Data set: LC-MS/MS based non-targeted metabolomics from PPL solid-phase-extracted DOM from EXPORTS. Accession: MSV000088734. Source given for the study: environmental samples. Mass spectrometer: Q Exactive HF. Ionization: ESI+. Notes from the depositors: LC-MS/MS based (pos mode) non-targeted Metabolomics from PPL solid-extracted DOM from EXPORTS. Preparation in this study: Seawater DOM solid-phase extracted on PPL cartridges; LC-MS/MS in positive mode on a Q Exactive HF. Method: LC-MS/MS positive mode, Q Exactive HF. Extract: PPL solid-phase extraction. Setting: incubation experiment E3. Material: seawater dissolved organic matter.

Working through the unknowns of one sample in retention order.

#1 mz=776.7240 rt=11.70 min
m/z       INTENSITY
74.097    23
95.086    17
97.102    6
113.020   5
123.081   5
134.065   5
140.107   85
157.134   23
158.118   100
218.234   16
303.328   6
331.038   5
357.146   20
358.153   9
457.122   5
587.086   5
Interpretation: Small ions: 158.118 C8H16NO2+, 157.134 C8H17N2O+, 140.107 C8H14NO+, 123.081 C8H11O+, 97.102 C7H13+, 95.086 C7H11+, 74.097 C4H12N+. No formula scored well. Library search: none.

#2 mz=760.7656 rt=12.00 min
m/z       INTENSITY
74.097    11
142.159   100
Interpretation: Small ions: 142.159 C9H20N+, 74.097 C4H12N+. No formula scored well. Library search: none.

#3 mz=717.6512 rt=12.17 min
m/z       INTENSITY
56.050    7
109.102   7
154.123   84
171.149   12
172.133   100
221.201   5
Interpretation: Small ions: 172.133 C9H18NO2+, 154.123 C9H16NO+, 109.102 C8H13+. Candidate ion formulas, none certain: C45H85N2O4+ 0.47. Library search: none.

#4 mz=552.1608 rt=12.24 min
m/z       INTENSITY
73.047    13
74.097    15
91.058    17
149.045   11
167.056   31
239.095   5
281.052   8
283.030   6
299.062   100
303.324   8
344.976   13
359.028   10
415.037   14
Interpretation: Reads as siloxane background ion. (p = 0.95)

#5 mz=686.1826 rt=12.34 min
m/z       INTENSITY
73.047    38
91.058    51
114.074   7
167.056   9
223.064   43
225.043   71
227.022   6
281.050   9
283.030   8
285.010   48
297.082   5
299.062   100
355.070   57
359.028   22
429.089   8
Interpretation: Reads as siloxane background ion. (p = 0.95)

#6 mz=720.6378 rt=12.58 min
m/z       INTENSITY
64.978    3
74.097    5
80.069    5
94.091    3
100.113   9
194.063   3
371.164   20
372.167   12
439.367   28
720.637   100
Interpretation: Small ions: 100.113 C6H14N+, 74.097 C4H12N+. No formula scored well. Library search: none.

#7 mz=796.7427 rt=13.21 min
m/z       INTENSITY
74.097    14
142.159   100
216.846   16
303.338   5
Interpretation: Small ions: 142.159 C9H20N+, 74.097 C4H12N+. No formula scored well. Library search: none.

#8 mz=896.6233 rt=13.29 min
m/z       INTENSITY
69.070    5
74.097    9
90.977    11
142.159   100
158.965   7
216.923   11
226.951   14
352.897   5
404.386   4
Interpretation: Small ions: 142.159 C9H20N+, 74.097 C4H12N+. No formula scored well. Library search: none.
